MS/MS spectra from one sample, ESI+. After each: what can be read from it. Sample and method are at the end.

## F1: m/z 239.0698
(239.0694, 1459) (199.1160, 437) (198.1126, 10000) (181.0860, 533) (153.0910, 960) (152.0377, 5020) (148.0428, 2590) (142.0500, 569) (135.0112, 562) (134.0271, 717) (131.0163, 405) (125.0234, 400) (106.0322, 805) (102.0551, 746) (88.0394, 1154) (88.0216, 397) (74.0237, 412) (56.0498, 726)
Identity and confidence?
Composition C7H15N2O5S+; not identified further. Retention 0.3 min.

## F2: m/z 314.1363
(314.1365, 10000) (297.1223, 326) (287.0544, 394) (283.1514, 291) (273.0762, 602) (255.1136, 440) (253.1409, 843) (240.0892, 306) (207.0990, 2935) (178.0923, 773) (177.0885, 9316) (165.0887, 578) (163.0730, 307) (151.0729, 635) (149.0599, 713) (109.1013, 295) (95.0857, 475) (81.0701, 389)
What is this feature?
Tentative composition C16H21NNaO4+. Another ion of the same compound would help confirm this. Estimated probability 0.64. Retention 4.5 min.
Peaks: 81.0701 C6H9+; 95.0857 C7H11+; 149.0599 C9H9O2+; 151.0729 C7H12NaO2+; 165.0887 C8H14NaO2+; 177.0885 C9H14NaO2+; 207.0990 C10H16NaO3+; 314.1365 precursor

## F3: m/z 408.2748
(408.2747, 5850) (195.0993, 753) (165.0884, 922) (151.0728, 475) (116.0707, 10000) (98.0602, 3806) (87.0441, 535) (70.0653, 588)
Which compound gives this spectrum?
Tentative composition C23H38NO5+. Estimated probability 0.88. Retention 3.4 min.
Peaks: 70.0653 C4H8N+; 87.0441 C4H7O2+; 98.0602 C5H8NO+; 116.0707 C5H10NO2+; 408.2747 precursor

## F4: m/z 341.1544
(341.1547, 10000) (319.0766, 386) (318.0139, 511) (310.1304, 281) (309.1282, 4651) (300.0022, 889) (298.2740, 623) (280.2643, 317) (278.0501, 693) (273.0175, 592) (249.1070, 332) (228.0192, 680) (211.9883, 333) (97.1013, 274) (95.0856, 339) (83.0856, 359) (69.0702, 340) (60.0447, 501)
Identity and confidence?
Losses from the precursor: CH4O to 309.1282. By mass alone: 97.1013 C7H13+, 95.0856 C7H11+, 83.0856 C6H11+, 69.0702 C5H9+, 60.0447 C2H6NO+. Retention 0.7 min.

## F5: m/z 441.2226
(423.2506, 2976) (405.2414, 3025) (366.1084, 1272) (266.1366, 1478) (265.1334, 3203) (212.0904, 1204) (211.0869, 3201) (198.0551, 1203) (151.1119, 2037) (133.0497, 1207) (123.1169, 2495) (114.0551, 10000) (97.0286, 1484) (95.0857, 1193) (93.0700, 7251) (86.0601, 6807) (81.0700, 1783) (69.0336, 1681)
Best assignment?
By mass alone: 151.1119 C10H15O+, 133.0497 C5H9O4+, 123.1169 C9H15+, 114.0551 C5H8NO2+, 97.0286 C5H5O2+, 95.0857 C7H11+, 93.0700 C7H9+, 86.0601 C4H8NO+, 81.0700 C6H9+, 69.0336 C4H5O+. Retention 4.3 min.

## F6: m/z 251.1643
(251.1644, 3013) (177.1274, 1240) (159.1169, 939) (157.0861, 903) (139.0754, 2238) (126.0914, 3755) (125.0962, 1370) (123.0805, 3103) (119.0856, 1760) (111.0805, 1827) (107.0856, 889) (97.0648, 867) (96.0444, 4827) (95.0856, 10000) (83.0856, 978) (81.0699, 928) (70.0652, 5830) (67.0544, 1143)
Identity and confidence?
By mass alone: 159.1169 C12H15+, 157.0861 C8H13O3+, 125.0962 C8H13O+, 123.0805 C8H11O+, 119.0856 C9H11+, 111.0805 C7H11O+, 107.0856 C8H11+, 97.0648 C6H9O+, 95.0856 C7H11+, 83.0856 C6H11+, 81.0699 C6H9+, 70.0652 C4H8N+, 67.0544 C5H7+. Often a marker: 70.0652 (proline immonium); isomers are possible. Retention 4.5 min.

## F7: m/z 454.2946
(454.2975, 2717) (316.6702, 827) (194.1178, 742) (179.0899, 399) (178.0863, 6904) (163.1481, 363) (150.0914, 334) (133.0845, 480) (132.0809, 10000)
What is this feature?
Tentative composition C28H40NO4+. Estimated probability 0.61. Retention 5.6 min.
Peaks: 132.0809 C9H10N+; 178.0863 C10H12NO2+; 194.1178 C11H16NO2+; 454.2975 precursor

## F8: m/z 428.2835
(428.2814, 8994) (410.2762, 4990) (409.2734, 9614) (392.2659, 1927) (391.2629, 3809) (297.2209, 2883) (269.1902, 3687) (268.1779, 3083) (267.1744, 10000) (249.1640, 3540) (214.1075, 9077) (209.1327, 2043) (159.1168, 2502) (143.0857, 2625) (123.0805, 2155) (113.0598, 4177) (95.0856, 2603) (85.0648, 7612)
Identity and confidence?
By mass alone: 159.1168 C12H15+, 143.0857 C11H11+, 123.0805 C8H11O+, 113.0598 C6H9O2+, 95.0856 C7H11+, 85.0648 C5H9O+. Retention 4.7 min.

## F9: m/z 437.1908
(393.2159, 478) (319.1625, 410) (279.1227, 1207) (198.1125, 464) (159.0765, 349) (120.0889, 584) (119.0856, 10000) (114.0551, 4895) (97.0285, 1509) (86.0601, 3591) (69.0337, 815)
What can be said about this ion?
By mass alone: 119.0856 C9H11+, 114.0551 C5H8NO2+, 97.0285 C5H5O2+, 86.0601 C4H8NO+, 69.0337 C4H5O+. Retention 4.0 min.

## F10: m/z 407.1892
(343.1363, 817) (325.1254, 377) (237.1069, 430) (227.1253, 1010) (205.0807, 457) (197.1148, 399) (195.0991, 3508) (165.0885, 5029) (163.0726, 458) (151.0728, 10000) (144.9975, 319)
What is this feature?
Tentative formulas, best first: C16H32NaO10+ (79% of fragment height). Top candidate: [M+Na]+ of C16H32O10. Assuming C16H32NaO10+: fragments: 227.1253 C10H20NaO4+, 195.0991 C9H16NaO3+, 165.0885 C8H14NaO2+, 151.0728 C7H12NaO2+. Losses from the precursor: C6H12O6 to 227.1253. Retention 0.5 min.

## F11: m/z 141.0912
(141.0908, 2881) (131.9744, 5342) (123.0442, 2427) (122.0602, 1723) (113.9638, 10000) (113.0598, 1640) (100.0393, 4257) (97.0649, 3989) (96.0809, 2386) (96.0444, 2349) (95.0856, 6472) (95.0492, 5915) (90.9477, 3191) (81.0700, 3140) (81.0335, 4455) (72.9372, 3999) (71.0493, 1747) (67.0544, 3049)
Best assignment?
Losses from the precursor: C2H4 to 113.0598, CH2O2 to 95.0856, C2H6O to 95.0492, C2H4O2 to 81.0700. By mass alone: 113.0598 C6H9O2+, 97.0649 C6H9O+, 96.0809 C6H10N+, 96.0444 C5H6NO+, 95.0856 C7H11+, 95.0492 C6H7O+, 81.0700 C6H9+, 81.0335 C5H5O+, 71.0493 C4H7O+, 67.0544 C5H7+. Retention 0.5 min.

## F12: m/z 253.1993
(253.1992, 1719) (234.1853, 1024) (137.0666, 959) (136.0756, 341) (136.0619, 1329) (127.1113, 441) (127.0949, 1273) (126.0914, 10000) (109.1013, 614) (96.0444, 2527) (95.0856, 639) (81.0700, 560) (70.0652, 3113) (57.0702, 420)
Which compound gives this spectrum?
By mass alone: 109.1013 C8H13+, 95.0856 C7H11+, 81.0700 C6H9+, 70.0652 C4H8N+. Often a marker: 70.0652 (proline immonium); isomers are possible. Retention 0.4 min.

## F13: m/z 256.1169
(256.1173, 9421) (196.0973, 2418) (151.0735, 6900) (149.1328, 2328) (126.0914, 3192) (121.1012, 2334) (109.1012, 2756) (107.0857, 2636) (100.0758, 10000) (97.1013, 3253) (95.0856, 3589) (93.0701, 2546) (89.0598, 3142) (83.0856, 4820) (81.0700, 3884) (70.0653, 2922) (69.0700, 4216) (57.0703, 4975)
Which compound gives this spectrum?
Tentative composition C12H18NO5+. A better scan would help confirm this. Estimated probability 0.88. Retention 0.7 min.
Peaks: 57.0703 C4H9+; 69.0700 C5H9+; 70.0653 C4H8N+; 81.0700 C6H9+; 83.0856 C6H11+; 89.0598 C4H9O2+; 93.0701 C7H9+; 95.0856 C7H11+; 97.1013 C7H13+; 100.0758 C5H10NO+; 107.0857 C8H11+; 109.1012 C8H13+; 121.1012 C9H13+; 126.0914 C7H12NO+; 149.1328 C11H17+; 196.0973 C10H14NO3+ (loss of C2H4O2); 256.1173 precursor

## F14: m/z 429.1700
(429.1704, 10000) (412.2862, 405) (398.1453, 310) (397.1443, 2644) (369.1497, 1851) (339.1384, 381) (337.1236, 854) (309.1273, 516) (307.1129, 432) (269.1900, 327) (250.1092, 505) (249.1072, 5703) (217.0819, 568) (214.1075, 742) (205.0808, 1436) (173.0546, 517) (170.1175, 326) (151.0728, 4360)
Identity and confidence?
Losses from the precursor: CH4O to 397.1443, C2H4O2 to 369.1497, C6H12O6 to 249.1072. By mass alone: 170.1175 C9H16NO2+. Retention 0.6 min.

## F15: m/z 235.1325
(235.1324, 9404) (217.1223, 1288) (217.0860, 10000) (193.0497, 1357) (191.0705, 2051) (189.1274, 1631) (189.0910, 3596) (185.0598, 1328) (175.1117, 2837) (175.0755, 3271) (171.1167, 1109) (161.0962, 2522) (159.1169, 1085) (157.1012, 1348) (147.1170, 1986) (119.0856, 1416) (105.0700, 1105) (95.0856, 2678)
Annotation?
Composition C14H19O3+; not identified further. Class: Pyrans. May be an in-source fragment. Estimated probability 0.99. Retention 3.7 min.
Peaks: 95.0856 C7H11+; 105.0700 C8H9+; 119.0856 C9H11+; 147.1170 C11H15+ (loss of C3H4O3); 157.1012 C12H13+ (loss of C2H6O3); 159.1169 C12H15+ (loss of C2H4O3); 161.0962 C11H13O+ (loss of C3H6O2); 171.1167 C13H15+ (loss of CH2O2 + H2O); 175.0755 C11H11O2+ (loss of C3H8O); 175.1117 C12H15O+ (loss of C2H4O2); 189.0910 C12H13O2+ (loss of C2H6O); 189.1274 C13H17O+ (loss of CH2O2); 191.0705 C11H11O3+ (loss of C3H8); 217.1223 C14H17O2+ (loss of H2O); 235.1324 precursor

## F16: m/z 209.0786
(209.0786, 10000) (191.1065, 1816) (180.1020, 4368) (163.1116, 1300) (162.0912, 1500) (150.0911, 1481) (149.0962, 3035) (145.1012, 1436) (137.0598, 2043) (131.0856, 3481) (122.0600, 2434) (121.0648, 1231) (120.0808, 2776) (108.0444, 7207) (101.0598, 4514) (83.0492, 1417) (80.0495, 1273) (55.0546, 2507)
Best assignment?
By mass alone: 101.0598 C5H9O2+, 83.0492 C5H7O+, 80.0495 C5H6N+, 55.0546 C4H7+. Retention 2.7 min.

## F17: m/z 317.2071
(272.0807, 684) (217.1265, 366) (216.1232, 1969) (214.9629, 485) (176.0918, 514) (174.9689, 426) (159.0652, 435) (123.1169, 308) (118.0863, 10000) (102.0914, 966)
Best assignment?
C15H29N2O5+; most likely C15H28N2O5 as [M+H]+. No structure assigned. Class: Carboxylic acids and derivatives. Estimated probability 0.83. Retention 0.3 min.
Candidates for C15H28N2O5 [M+H]+, with the chance of each: CC(C)C(NC(=O)C(NC(=O)OC(C)(C)C)C(C)C)C(=O)O: 15%; CCCC(=O)NC(C(=O)NC(C(=O)O)C(C)C)C(O)C(C)C: 4%; not listed: 81%
Peaks: 102.0914 C5H12NO+; 118.0863 C5H12NO2+; 159.0652 C7H11O4+; 176.0918 C7H14NO4+; 216.1232 C10H18NO4+

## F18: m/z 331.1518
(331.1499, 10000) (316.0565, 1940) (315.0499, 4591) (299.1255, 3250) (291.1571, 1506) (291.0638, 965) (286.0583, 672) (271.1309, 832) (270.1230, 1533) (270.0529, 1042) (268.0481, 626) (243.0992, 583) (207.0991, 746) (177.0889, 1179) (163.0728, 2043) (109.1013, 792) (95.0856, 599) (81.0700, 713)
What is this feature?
Tentative composition C17H24NaO5+. Estimated probability 0.83. Retention 4.4 min.
Peaks: 81.0700 C6H9+; 95.0856 C7H11+; 109.1013 C8H13+; 163.0728 C8H12NaO2+; 177.0889 C9H14NaO2+; 207.0991 C10H16NaO3+; 243.0992 C13H16NaO3+ (loss of C4H8O2); 270.1230 C15H19NaO3+•; 271.1309 C15H20NaO3+ (loss of C2H4O2); 299.1255 C16H20NaO4+ (loss of CH4O); 331.1499 precursor

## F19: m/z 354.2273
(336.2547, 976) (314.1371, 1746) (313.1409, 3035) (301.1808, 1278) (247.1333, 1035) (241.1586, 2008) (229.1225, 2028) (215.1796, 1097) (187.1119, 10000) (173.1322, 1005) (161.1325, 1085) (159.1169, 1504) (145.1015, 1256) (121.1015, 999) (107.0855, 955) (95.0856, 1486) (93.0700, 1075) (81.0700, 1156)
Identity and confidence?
Tentative composition C19H32NO5+. Estimated probability 0.80. Retention 4.4 min.
Peaks: 81.0700 C6H9+; 93.0700 C7H9+; 95.0856 C7H11+; 107.0855 C8H11+; 121.1015 C9H13+; 145.1015 C11H13+; 159.1169 C12H15+; 161.1325 C12H17+; 173.1322 C13H17+; 187.1119 C13H15O+; 215.1796 C16H23+; 241.1586 C17H21O+; 301.1808 C19H25O3+ (loss of 2 H2O + NH3)

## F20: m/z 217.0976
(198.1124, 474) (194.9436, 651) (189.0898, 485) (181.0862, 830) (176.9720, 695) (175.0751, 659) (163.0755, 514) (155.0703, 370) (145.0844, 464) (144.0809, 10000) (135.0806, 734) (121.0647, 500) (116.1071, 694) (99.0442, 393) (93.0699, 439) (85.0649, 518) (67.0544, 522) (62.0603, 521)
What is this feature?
C12H13N2O2+; most likely C12H12N2O2 as [M+H]+. No structure assigned. Estimated probability 0.72. Retention 1.7 min.
Peaks: 62.0603 C2H8NO+; 67.0544 C5H7+; 85.0649 C5H9O+; 93.0699 C7H9+; 121.0647 C8H9O+ (loss of C4H4N2O); 135.0806 C9H11O+ (loss of C3H2N2O); 144.0809 C10H10N+ (loss of C2H3NO2); 163.0755 C10H11O2+ (loss of C2H2N2); 175.0751 C11H11O2+ (loss of CH2N2)

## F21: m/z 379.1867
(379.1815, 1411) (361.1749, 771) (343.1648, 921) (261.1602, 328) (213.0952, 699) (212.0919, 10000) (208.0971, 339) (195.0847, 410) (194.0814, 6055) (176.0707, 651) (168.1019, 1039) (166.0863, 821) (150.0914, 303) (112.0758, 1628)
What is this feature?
Tentative composition C19H27N2O6+. Estimated probability 0.55. Retention 3.4 min.
Peaks: 112.0758 C6H10NO+; 166.0863 C9H12NO2+; 168.1019 C9H14NO2+; 176.0707 C10H10NO2+; 194.0814 C10H12NO3+; 212.0919 C10H14NO4+; 343.1648 C19H23N2O4+ (loss of 2 H2O); 361.1749 C19H25N2O5+ (loss of H2O)

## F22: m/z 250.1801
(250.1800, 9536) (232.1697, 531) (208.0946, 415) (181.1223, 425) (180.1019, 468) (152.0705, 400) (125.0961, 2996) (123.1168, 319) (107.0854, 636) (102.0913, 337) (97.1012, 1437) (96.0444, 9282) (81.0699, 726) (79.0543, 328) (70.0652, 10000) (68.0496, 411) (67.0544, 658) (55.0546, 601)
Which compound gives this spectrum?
Tentatively 1-(2,3-dihydro-1H-pyrrol-1-yl)-2-methyldec-8-ene-1,3-dione, CC=CCCCCC(=O)C(C)C(=O)N1C=CCC1 (C15H23NO2, [M+H]+). Class: Organooxygen compounds. Estimated probability 0.51. Retention 2.8 min.
Candidates for C15H23NO2 [M+H]+, with the chance of each: 1-(2,3-dihydro-1H-pyrrol-1-yl)-2-methyldec-8-ene-1,3-dione, CC=CCCCCC(=O)C(C)C(=O)N1C=CCC1: 51%; not listed: 49%
Peaks: 55.0546 C4H7+; 67.0544 C5H7+; 68.0496 C4H6N+; 70.0652 C4H8N+; 81.0699 C6H9+; 96.0444 C5H6NO+; 97.1012 C7H13+; 107.0854 C8H11+; 125.0961 C8H13O+; 152.0705 C8H10NO2+ (loss of C7H14); 180.1019 C10H14NO2+ (loss of C5H10); 181.1223 C11H17O2+ (loss of C4H7N); 232.1697 C15H22NO+ (loss of H2O); 250.1800 precursor

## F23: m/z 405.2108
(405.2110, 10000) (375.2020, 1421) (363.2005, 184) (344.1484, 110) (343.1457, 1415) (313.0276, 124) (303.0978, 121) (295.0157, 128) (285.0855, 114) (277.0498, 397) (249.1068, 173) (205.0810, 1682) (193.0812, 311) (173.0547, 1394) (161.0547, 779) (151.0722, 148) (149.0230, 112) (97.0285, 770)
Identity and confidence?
Tentative composition C18H30N4NaO5+. Retention 0.9 min.

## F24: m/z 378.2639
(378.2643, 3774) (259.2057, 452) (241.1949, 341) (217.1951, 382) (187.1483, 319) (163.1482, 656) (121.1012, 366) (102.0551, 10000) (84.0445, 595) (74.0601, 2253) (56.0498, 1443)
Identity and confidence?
Tentatively the lipid FA 18:3;O amide of homoserine lactone (C22H35NO4, [M+H]+). Estimated probability 0.51. Retention 4.9 min.
Peaks: 56.0498 C3H6N+; 74.0601 C3H8NO+; 84.0445 C4H6NO+; 102.0551 C4H8NO2+; 163.1482 C12H19+; 259.2057 C18H27O+; 378.2643 precursor

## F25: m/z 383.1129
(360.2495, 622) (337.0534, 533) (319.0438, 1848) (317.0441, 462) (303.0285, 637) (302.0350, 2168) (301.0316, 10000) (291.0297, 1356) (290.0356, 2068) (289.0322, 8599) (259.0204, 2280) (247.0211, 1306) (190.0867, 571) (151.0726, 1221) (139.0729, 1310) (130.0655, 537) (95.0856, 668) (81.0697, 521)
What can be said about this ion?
By mass alone: 130.0655 C9H8N+, 95.0856 C7H11+, 81.0697 C6H9+. Retention 1.7 min.

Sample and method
Species: Alternaria
MS platform: Q Exactive
Method: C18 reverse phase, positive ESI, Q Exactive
Time: 3 weeks
Material: fungal culture extract
Extract: ethyl acetate
Project: Chemical and Genetic Fungal Diversity
